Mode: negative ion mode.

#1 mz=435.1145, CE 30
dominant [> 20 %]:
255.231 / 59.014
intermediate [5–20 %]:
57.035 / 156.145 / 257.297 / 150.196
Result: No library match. No formula scored well. The spectrum may be mixed. RT 4.9 min.

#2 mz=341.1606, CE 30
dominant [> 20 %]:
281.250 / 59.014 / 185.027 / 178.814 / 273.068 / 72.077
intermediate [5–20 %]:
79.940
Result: Best ion formula, uncertain: C17H25O7-. This scan alone may not settle the call. Some main peaks are unassigned, so the spectrum may be mixed. The spectrum may be mixed. RT 5.0 min.

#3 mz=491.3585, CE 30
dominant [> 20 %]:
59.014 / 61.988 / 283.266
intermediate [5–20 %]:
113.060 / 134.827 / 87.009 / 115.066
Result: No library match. No formula scored well. RT 4.9 min.

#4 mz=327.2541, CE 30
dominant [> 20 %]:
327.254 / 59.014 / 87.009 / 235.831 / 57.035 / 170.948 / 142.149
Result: Peaks explained: 87.009 C3H3O3-, 59.014 C2H3O2-. Best ion formula, uncertain: C19H35O4-. Confidence 0.60. The spectrum may be mixed. RT 4.9 min.

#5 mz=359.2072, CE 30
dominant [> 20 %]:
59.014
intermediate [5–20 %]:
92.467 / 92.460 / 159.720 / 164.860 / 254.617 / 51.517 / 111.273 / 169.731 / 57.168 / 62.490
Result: Best ion formula, uncertain: C18H31O7-. This scan alone may not settle the call. Confidence 0.87. The spectrum may be mixed. RT 4.9 min.

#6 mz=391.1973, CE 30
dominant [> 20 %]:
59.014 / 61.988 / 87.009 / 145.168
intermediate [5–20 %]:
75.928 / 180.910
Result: Best ion formula, uncertain: C18H31O9-. This scan alone may not settle the call. Confidence 0.88. RT 5.0 min.

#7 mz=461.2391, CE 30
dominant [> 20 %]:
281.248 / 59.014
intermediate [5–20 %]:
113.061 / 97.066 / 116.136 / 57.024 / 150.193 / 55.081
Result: The ion is C22H37O10-. This scan alone may not settle the call. Confidence 0.94. The spectrum may be mixed. RT 5.0 min.

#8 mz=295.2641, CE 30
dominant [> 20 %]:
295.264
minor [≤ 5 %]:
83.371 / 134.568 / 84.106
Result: Best ion formula, uncertain: C19H35O2-. This scan alone may not settle the call. RT 5.0 min.

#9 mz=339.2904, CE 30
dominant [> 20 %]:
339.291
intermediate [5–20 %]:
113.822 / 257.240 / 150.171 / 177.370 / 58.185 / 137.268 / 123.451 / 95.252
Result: Best ion formula, uncertain: C21H39O3-. This scan alone may not settle the call. The spectrum may be mixed. RT 4.9 min.

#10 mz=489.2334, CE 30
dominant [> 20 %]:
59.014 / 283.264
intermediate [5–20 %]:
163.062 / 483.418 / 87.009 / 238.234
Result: Best ion formula, uncertain: C23H37O11-. This ion alone may not settle the call. Confidence 0.79. The spectrum may be mixed. RT 5.0 min.

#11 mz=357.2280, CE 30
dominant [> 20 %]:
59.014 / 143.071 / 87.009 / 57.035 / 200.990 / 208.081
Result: Peaks explained: 143.071 C7H11O3-, 87.009 C3H3O3-, 59.014 C2H3O2-, 57.035 C3H5O-. Best ion formula, uncertain: C19H33O6-. Confidence 0.64. The spectrum may be mixed. RT 5.0 min.

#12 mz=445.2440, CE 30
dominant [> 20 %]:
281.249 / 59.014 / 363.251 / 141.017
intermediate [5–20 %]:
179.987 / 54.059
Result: Best ion formula, uncertain: C22H37O9-. This ion alone may not settle the call. Confidence 0.87. The spectrum may be mixed. RT 5.0 min.

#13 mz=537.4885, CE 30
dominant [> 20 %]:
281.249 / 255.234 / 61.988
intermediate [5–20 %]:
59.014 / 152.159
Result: Best ion formula, uncertain: C34H65O4-. This scan alone may not settle the call. Confidence 0.69. RT 5.0 min.

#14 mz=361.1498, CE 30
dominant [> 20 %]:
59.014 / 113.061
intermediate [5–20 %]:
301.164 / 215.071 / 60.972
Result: Peaks explained: 215.071 C13H11O3-, 113.061 C6H9O2-, 59.014 C2H3O2-. Best ion formula, uncertain: C16H25O9-. Confidence 0.85. The spectrum may be mixed. RT 5.0 min.

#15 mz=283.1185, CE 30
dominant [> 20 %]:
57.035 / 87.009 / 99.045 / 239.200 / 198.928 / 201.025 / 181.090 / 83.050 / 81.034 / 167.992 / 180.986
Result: Fragment formulas: 87.009 C3H3O3-, 57.035 C3H5O-. [M-H]- of C14H20O6; best candidate, uncertain: Citrinoviric acid, CC=CCCC(=O)CCC1(C)OC(C)(C(=O)O)OC1=O. Confidence 0.60. The spectrum may be mixed. RT 5.0 min.
Candidates for C14H20O6 [M-H]-, with the chance of each: Citrinoviric acid, CC=CCCC(=O)CCC1(C)OC(C)(C(=O)O)OC1=O 0.60; other 0.40

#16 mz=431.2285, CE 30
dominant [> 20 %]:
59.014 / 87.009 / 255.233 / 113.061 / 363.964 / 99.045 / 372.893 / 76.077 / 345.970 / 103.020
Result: The ion is C21H35O9-. This scan alone may not settle the call. Confidence 0.95. The spectrum may be mixed. RT 5.0 min.

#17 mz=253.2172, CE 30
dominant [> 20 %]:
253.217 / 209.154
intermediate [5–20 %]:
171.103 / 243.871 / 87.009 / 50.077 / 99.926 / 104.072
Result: A weak lead: FA 16:1, C16H30O2, [M-H]-. Confidence 0.56. The spectrum may be mixed. RT 5.0 min.

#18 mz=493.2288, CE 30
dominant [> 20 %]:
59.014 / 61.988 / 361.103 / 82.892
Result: Best ion formula, uncertain: C22H37O12-. This ion alone may not settle the call. The spectrum may be mixed. RT 5.0 min.

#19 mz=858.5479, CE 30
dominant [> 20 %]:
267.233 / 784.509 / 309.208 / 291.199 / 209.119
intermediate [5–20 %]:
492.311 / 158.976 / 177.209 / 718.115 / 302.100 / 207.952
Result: Peaks explained: 309.208 C18H29O4-, 302.100 C9H21NO8P-, 267.233 C17H31O2-, 209.119 C12H17O3-. Best ion formula, uncertain: C45H81NO12P-. Likely class: Glycerophospholipids. Confidence 0.84. RT 5.0 min.

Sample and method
Organism: Caenorhabditis elegans
Mass spectrometer: Thermo Orbitrap ID-X Tribrid
Study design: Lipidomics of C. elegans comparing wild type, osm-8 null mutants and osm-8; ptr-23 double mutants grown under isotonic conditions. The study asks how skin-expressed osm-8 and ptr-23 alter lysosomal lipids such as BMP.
Material: whole worms (day 1 adults)
Genotype: osm-8(dr170) mutant
Time: day 1 adult
Medium: NGM plates with OP50, 51 mM NaCl
Method: negative mode lipidomics, C18
Title: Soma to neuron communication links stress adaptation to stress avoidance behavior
